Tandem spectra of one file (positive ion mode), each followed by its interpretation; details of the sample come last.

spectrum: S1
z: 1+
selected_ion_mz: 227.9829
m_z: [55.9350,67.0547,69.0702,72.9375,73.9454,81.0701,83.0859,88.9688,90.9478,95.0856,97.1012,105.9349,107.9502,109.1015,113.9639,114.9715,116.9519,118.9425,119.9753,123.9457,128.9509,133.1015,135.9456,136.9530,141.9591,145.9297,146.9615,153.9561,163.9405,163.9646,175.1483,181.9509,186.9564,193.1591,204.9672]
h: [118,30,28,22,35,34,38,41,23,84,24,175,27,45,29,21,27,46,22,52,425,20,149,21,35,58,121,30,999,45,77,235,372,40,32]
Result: Reads as inorganic or metal-containing ion. Estimated probability 0.80. RT = 534 s

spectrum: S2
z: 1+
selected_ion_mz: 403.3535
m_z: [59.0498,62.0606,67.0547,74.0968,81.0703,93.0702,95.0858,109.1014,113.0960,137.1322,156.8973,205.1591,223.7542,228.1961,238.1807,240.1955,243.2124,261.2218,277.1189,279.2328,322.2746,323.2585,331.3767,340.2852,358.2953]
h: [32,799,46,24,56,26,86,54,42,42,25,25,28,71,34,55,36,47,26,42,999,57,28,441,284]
label: [null,"C2H8NO+","C5H7+",null,"C6H9+",null,"C7H11+","C8H13+","C7H13O+","C10H17+",null,null,null,"C13H26NO2+ (C9H21NO2 lost)",null,null,null,null,null,null,"C20H36NO2+ (C2H11NO2 lost)",null,null,"C20H38NO3+ (C2H9NO lost)","C20H40NO4+ (C2H7N lost)"]
Result: Tentative composition C22H47N2O4+. Estimated probability 0.79. RT = 540 s

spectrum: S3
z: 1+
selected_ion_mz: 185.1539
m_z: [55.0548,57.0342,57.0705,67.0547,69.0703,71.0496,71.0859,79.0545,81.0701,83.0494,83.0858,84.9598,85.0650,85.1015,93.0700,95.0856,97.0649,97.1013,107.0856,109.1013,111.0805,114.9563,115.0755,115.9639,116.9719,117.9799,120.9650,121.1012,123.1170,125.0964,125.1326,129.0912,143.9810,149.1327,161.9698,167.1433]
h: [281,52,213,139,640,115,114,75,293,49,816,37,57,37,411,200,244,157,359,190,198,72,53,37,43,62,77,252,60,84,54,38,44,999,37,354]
label: ["C4H7+ (C7H14O2 lost)","C3H5O+ (C8H16O lost)","C4H9+ (C7H12O2 lost)","C5H7+ (C6H14O2 lost)","C5H9+ (C6H12O2 lost)","C4H7O+ (C7H14O lost)","C5H11+ (C6H10O2 lost)","C6H7+ (C5H14O2 lost)","C6H9+ (C5H12O2 lost)","C5H7O+ (C6H14O lost)","C6H11+ (C5H10O2 lost)",null,"C5H9O+ (C6H12O lost)",null,"C7H9+ (C4H12O2 lost)","C7H11+ (C4H10O2 lost)","C6H9O+ (C5H12O lost)","C7H13+ (C4H8O2 lost)","C8H11+ (C3H10O2 lost)","C8H13+ (C3H8O2 lost)","C7H11O+ (C4H10O lost)",null,"C6H11O2+ (C5H10 lost)",null,null,null,null,"C9H13+ (C2H8O2 lost)","C9H15+ (C2H6O2 lost)","C8H13O+ (C3H8O lost)","C9H17+ (C2H4O2 lost)",null,null,"C11H17+ (2 H2O lost)",null,"C11H19O+ (H2O lost)"]
Result: Likely delta-Undecalactone, CCCCCCC1CCCC(=O)O1 or a close isomer (C11H20O2, [M+H]+). Estimated probability 0.80. RT = 528 s.
Chance of each structure: delta-Undecalactone, CCCCCCC1CCCC(=O)O1 as [M+H]+ 31%; 11-hydroxyundecanoic acid, O=C(O)CCCCCCCCCCO as [M+H-H2O]+ 6%; CCCCCCC1(C)CCC(=O)O1 as [M+H]+ 4%; none of these 59%

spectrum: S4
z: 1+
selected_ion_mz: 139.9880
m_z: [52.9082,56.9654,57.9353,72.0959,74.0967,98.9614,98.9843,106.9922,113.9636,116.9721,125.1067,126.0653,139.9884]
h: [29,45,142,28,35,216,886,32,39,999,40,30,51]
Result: Reads as inorganic or metal-containing ion. Estimated probability 0.80. RT = 527 s

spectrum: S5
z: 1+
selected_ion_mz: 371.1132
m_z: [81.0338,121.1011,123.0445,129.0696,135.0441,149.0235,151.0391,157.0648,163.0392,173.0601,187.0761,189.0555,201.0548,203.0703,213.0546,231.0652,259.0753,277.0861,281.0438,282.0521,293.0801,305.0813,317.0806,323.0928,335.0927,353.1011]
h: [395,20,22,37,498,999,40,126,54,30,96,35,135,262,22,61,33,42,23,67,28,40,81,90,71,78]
label: ["C5H5O+",null,null,null,"C8H7O2+","C8H5O3+","C8H7O3+","C11H9O+","C9H7O3+",null,"C12H11O2+ (C8H8O5 lost)",null,"C12H9O3+ (C8H10O4 lost)","C12H11O3+ (C8H8O4 lost)",null,"C13H11O4+ (C7H8O3 lost)",null,"C18H13O3+ (C2H6O4 lost)",null,null,null,null,"C20H13O4+ (3 H2O lost)","C19H15O5+ (CH4O2 lost)","C20H15O5+ (2 H2O lost)",null]
Result: [M+H]+ of C20H18O7; a weak lead is OC1OCC2C(c3ccc4c(c3)OCO4)OC(c3ccc4c(c3)OCO4)C12 or something close to it. Estimated probability 0.51. RT = 534 s.
Chance of each structure for C20H18O7 [M+H]+: Sesaminone, O=C(c1ccc2c(c1)OCO2)C1COC(c2ccc3c(c2)OCO3)C1CO 15%; 4-Hydroxysesamin, OC1OC(c2ccc3c(c2)OCO3)C2COC(c3ccc4c(c3)OCO4)C12 9%; paulownin, OC12COC(c3ccc4c(c3)OCO4)C1COC2c1ccc2c(c1)OCO2 7%; OC1OCC2C(c3ccc4c(c3)OCO4)OC(c3ccc4c(c3)OCO4)C12 3%; OC1(c2ccc3c(c2)OCO3)OCC2C(c3ccc4c(c3)OCO4)OCC21 (in silico) 3%; none of these 63%

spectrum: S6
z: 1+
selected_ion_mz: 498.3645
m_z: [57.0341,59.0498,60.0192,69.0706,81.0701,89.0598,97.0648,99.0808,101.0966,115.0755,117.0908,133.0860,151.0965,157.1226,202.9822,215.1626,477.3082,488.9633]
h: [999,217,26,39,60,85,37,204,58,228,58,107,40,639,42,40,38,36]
label: ["C3H5O+","C3H7O+",null,null,"C6H9+","C4H9O2+",null,"C6H11O+","C6H13O+","C6H11O2+","C6H13O2+","C6H13O3+","C6H15O4+","C9H17O2+",null,null,null,null]
Result: Ion C24H52NO9+, likely [M+NH4]+ of C24H48O9; structure open. Estimated probability 0.85. RT = 528 s.
Chance of each structure for C24H48O9 [M+NH4]+: C=CCOCC(C)OCC(C)OCC(C)OCC(C)OCC(C)OCCOCCOCCO (in silico) 17%; none of these 83%

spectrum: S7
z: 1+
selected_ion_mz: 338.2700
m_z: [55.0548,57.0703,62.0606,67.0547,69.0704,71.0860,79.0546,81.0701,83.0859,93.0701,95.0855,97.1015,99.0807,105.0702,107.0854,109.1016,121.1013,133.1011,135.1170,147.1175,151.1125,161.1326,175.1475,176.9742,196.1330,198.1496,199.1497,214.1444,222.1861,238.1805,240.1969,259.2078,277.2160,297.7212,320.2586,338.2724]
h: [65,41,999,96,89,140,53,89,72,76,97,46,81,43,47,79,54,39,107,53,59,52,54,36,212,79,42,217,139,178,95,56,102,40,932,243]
label: ["C4H7+","C4H9+","C2H8NO+","C5H7+","C5H9+","C5H11+","C6H7+","C6H9+","C6H11+","C7H9+","C7H11+","C7H13+","C6H11O+","C8H9+","C8H11+","C8H13+","C9H13+",null,"C10H15+","C11H15+ (C9H21NO3 lost)","C10H15O+ (C10H21NO2 lost)","C12H17+ (C8H19NO3 lost)","C13H19+ (C7H17NO3 lost)",null,"C11H18NO2+ (C9H18O lost)","C11H20NO2+ (C9H16O lost)",null,"C11H20NO3+ (C9H16 lost)","C14H24NO+ (C6H12O2 lost)","C14H24NO2+ (C6H12O lost)","C14H26NO2+ (C6H10O lost)",null,"C18H29O2+ (C2H7NO lost)",null,"C20H34NO2+ (H2O lost)","precursor"]
Result: Tentatively the lipid NAE 18:3;O (C20H35NO3, [M+H]+). Estimated probability 0.70. RT = 548 s

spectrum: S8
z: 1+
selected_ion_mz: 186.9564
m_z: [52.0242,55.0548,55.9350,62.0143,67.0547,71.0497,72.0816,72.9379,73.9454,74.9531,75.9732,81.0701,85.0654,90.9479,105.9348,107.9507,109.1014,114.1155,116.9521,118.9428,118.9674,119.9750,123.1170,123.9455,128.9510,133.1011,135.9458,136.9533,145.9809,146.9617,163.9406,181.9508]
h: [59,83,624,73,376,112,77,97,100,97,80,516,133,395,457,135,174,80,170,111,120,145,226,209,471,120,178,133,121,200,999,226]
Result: Reads as inorganic or metal-containing ion. Estimated probability 0.80. RT = 549 s

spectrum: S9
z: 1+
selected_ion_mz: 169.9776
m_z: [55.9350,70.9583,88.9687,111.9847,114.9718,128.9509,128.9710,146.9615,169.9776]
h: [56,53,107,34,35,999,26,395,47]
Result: Reads as inorganic or metal-containing ion. Estimated probability 0.80. RT = 541 s

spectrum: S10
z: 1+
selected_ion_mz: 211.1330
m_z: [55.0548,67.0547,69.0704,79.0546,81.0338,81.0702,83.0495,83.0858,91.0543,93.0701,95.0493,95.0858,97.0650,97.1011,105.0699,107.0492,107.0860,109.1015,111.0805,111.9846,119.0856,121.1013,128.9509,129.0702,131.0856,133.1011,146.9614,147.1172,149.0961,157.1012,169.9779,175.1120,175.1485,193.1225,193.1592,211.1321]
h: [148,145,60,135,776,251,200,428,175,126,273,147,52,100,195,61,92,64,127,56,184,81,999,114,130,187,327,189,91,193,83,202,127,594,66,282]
label: ["C4H7+ (C8H12O3 lost)","C5H7+ (C7H12O3 lost)","C5H9+ (C7H10O3 lost)","C6H7+ (C6H12O3 lost)","C5H5O+ (C7H14O2 lost)","C6H9+ (C6H10O3 lost)","C5H7O+ (C7H12O2 lost)","C6H11+ (C6H8O3 lost)","C7H7+ (C5H12O3 lost)","C7H9+ (C5H10O3 lost)","C6H7O+ (C6H12O2 lost)","C7H11+ (C5H8O3 lost)","C6H9O+ (C6H10O2 lost)","C7H13+ (C5H6O3 lost)","C8H9+ (C4H10O3 lost)","C7H7O+ (C5H12O2 lost)","C8H11+ (C4H8O3 lost)","C8H13+ (C4H6O3 lost)","C7H11O+ (C5H8O2 lost)",null,"C9H11+ (C3H8O3 lost)","C9H13+ (C3H6O3 lost)",null,"C10H9+ (C2H10O3 lost)","C10H11+ (C2H8O3 lost)","C10H13+ (C2H6O3 lost)",null,"C11H15+ (CH2O2 + H2O lost)","C10H13O+ (C2H6O2 lost)","C12H13+ (3 H2O lost)",null,"C12H15O+ (2 H2O lost)",null,"C12H17O2+ (H2O lost)",null,"precursor"]
Result: Ion C12H19O3+, likely [M+H]+ of C12H18O3; structure open. Estimated probability 0.93. RT = 529 s.
Chance of each structure for C12H18O3 [M+H]+: 2-furan-octanoic acid, O=C(O)CCCCCCCc1ccco1 38%; none of these 62%

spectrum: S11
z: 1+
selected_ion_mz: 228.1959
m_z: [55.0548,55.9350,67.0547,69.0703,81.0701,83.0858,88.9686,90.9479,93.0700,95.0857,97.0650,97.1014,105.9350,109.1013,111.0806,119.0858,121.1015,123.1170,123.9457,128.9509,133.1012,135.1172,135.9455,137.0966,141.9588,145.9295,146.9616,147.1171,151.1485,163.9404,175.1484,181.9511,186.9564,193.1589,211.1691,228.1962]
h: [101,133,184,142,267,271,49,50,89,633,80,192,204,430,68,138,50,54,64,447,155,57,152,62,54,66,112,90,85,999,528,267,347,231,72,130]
label: ["C4H7+ (C9H19NO2 lost)",null,"C5H7+ (C8H19NO2 lost)","C5H9+ (C8H17NO2 lost)","C6H9+ (C7H17NO2 lost)","C6H11+ (C7H15NO2 lost)",null,null,"C7H9+ (C6H17NO2 lost)","C7H11+ (C6H15NO2 lost)","C6H9O+ (C7H17NO lost)","C7H13+ (C6H13NO2 lost)",null,"C8H13+ (C5H13NO2 lost)","C7H11O+ (C6H15NO lost)","C9H11+ (C4H15NO2 lost)","C9H13+ (C4H13NO2 lost)","C9H15+ (C4H11NO2 lost)",null,null,"C10H13+ (C3H13NO2 lost)","C10H15+ (C3H11NO2 lost)",null,null,null,null,null,"C11H15+ (C2H11NO2 lost)","C11H19+ (C2H7NO2 lost)",null,"C13H19+ (2 H2O + NH3 lost)",null,null,"C13H21O+ (H2O + NH3 lost)","C13H23O2+ (NH3 lost)","precursor"]
Result: Composition C13H26NO2+; not identified further. Estimated probability 1.00. RT = 525 s

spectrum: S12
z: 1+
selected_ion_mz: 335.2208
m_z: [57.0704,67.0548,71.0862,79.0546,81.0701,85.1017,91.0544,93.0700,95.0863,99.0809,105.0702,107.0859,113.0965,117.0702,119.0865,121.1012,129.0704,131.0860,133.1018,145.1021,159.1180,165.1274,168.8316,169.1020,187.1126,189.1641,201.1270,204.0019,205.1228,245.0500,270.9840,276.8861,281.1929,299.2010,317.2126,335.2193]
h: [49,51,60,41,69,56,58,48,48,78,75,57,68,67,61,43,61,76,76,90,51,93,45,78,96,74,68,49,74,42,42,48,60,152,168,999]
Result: Losses from the precursor: 2 H2O to 299.2010. Low-mass fragments fit 165.1274 C11H17O+, 133.1018 C10H13+, 131.0860 C10H11+, 129.0704 C10H9+, 121.1012 C9H13+, 117.0702 C9H9+, 113.0965 C7H13O+, 107.0859 C8H11+, 105.0702 C8H9+, 99.0809 C6H11O+, 93.0700 C7H9+, 91.0544 C7H7+, 85.1017 C6H13+, 81.0701 C6H9+, 79.0546 C6H7+, 67.0548 C5H7+, 57.0704 C4H9+. Commonly read as 91.0544 (benzyl or tropylium), though other structures fit. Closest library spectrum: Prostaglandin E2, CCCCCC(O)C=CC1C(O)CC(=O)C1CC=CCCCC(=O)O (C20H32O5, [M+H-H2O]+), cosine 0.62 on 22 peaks; too weak to name it. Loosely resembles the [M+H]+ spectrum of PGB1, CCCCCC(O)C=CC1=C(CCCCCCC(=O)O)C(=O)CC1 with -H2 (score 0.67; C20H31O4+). RT = 525 s

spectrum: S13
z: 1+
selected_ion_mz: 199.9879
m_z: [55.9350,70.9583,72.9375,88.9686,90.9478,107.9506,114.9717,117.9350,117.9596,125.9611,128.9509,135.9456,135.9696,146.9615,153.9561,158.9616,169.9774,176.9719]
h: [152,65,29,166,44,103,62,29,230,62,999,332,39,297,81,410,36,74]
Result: Reads as inorganic or metal-containing ion. Estimated probability 0.80. RT = 541 s

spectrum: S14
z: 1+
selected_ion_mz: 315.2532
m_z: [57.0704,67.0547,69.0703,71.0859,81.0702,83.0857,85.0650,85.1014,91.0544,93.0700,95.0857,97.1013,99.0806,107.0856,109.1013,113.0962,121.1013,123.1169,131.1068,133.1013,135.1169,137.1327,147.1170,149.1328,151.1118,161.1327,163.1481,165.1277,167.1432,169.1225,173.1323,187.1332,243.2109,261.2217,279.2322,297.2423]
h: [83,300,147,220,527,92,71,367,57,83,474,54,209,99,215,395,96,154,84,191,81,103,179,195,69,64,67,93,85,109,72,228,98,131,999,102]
label: ["C4H9+","C5H7+","C5H9+","C5H11+","C6H9+","C6H11+","C5H9O+","C6H13+","C7H7+","C7H9+","C7H11+","C7H13+","C6H11O+","C8H11+","C8H13+","C7H13O+","C9H13+ (C9H22O4 lost)","C9H15+ (C9H20O4 lost)","C7H15O2+ (C11H20O2 lost)","C10H13+ (C8H22O4 lost)","C10H15+ (C8H20O4 lost)","C10H17+ (C8H18O4 lost)","C11H15+ (C7H20O4 lost)","C11H17+ (C7H18O4 lost)","C10H15O+ (C8H20O3 lost)","C12H17+ (C6H18O4 lost)","C12H19+ (C6H16O4 lost)","C11H17O+ (C7H18O3 lost)","C11H19O+ (C7H16O3 lost)","C10H17O2+ (C8H18O2 lost)","C13H17+ (C5H18O4 lost)","C10H19O3+ (C8H16O lost)","C18H27+ (H8O4 lost)","C18H29O+ (3 H2O lost)","C18H31O2+ (2 H2O lost)","C18H33O3+ (H2O lost)"]
Result: Ion C18H35O4+, likely [M+H]+ of C18H34O4; structure open. Class: Fatty Acyls. Estimated probability 0.93. RT = 535 s

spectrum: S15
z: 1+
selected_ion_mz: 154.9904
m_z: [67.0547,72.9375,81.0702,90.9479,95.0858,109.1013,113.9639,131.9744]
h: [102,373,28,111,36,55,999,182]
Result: Reads as inorganic or metal-containing ion. Estimated probability 0.80. RT = 538 s

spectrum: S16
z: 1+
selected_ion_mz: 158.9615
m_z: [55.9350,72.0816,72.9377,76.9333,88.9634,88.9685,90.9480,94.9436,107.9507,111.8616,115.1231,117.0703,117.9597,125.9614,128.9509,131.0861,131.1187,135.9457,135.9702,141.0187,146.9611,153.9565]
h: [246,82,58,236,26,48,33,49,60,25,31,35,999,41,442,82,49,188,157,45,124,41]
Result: Reads as inorganic or metal-containing ion. Estimated probability 0.80. RT = 541 s

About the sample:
MS platform: Q Exactive
Method: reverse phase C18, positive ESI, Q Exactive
Material: Burger
Extract: methanol-water 1:1
Study: Burger ingredients common human diet
Repository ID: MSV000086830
